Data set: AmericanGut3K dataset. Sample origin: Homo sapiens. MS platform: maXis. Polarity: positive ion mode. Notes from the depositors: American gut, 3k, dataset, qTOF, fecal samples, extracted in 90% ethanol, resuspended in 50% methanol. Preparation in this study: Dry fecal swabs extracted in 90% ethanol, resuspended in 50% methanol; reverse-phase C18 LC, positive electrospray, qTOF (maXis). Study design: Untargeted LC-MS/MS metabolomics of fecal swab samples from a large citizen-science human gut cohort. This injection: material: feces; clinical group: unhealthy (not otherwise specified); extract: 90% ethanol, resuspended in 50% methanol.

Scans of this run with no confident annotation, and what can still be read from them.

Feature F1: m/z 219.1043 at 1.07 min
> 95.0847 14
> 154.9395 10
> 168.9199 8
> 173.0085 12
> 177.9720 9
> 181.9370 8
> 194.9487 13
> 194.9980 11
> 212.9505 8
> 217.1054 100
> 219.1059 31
Small ions: 95.0847 C7H11+.

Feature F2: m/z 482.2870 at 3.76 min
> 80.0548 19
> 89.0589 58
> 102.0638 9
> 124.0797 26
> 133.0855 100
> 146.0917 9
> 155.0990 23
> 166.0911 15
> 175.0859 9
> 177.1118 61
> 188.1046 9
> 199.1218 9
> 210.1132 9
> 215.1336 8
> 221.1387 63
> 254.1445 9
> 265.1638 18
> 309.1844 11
Ion formula probably C29H40NO5+.
Peak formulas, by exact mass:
  210.1132 C11H16NO3+
  309.1844 C21H25O2+ (loss of C8H15NO3)

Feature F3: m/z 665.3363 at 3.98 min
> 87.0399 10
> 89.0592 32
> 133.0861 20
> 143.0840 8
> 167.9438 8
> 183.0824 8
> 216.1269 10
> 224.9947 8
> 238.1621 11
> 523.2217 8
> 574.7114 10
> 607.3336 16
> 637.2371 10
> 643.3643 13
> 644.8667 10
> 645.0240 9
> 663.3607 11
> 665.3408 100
Small ions: 89.0592 C4H9O2+. Often a marker: 89.0592 (polyethylene glycol unit); isomers are possible.

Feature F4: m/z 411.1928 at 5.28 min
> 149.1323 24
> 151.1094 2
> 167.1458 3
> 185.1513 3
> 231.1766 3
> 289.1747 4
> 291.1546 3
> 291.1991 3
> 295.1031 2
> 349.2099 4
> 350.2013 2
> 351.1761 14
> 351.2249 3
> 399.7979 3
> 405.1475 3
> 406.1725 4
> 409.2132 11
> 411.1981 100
Small ions: 149.1323 C11H17+.

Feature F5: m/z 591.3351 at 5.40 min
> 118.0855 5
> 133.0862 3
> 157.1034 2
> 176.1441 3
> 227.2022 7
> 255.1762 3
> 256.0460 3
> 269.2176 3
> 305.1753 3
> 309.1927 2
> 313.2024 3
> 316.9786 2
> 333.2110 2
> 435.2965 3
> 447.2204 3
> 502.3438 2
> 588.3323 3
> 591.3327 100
Small ions: 118.0855 C5H12NO2+.

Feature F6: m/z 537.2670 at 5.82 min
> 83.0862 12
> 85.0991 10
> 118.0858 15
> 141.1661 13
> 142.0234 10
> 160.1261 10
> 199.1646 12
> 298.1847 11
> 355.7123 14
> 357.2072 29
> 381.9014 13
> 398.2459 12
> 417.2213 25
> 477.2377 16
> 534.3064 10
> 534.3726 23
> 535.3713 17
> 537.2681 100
Ion formula probably C26H42NaO10+.

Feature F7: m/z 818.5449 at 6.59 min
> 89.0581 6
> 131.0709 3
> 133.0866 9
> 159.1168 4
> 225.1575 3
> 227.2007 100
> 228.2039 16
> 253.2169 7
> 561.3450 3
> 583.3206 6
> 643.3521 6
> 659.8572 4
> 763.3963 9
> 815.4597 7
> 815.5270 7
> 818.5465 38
Likely formula C39H76O16 ([M+NH4]+, ion C39H80NO16+). A better scan would help confirm this.
Candidates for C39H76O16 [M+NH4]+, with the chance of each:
  CCCCCCCCCCCC(=O)OCCOCCOCCOCCOCCOCCOCCOCCOCCOCCOCCOCCOCC(=O)OC, p=0.30
  CCCCCCCCCCCC(=O)OCCOCCOCCOCCOCCOCCOCCOCCOCCOCCOCCOCCOCCC(=O)O, p=0.18
  something else, p=0.52
Peak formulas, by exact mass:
  159.1168 C12H15+
  227.2007 C14H27O2+
  253.2169 C16H29O2+
  818.5465 C39H80NO16+ precursor

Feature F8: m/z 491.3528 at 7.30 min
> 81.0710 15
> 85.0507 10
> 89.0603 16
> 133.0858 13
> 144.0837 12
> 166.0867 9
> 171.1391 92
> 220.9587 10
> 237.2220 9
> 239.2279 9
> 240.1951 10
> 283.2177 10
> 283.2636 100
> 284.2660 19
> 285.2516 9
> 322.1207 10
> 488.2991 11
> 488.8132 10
Small ions: 166.0867 C9H12NO2+, 89.0603 C4H9O2+. Often a marker: 89.0603 (polyethylene glycol unit); isomers are possible.

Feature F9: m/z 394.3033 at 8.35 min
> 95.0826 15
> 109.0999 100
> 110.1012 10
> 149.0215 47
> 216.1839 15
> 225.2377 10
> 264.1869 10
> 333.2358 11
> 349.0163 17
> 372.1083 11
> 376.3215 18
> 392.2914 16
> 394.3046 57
Ion formula probably C24H41O4+. The selected precursor is its M+1 isotope peak.

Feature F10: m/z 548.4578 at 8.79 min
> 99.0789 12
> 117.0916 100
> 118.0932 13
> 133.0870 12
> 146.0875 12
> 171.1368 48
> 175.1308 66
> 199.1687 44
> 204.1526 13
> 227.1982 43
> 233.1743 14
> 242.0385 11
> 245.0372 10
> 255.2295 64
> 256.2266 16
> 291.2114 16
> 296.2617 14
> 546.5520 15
Small ions: 117.0916 C6H13O2+.

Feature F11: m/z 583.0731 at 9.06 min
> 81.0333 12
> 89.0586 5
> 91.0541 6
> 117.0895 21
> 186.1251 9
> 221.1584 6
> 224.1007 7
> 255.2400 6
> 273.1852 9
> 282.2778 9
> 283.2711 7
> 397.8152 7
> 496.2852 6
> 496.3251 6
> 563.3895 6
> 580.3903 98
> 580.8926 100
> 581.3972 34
Small ions: 91.0541 C7H7+, 89.0586 C4H9O2+.

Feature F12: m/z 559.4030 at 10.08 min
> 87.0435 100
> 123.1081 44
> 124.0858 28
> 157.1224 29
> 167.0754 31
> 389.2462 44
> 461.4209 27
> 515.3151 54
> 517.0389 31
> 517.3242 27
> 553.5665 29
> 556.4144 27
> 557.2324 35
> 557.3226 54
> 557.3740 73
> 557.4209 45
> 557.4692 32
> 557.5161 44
Small ions: 157.1224 C9H17O2+, 87.0435 C4H7O2+.
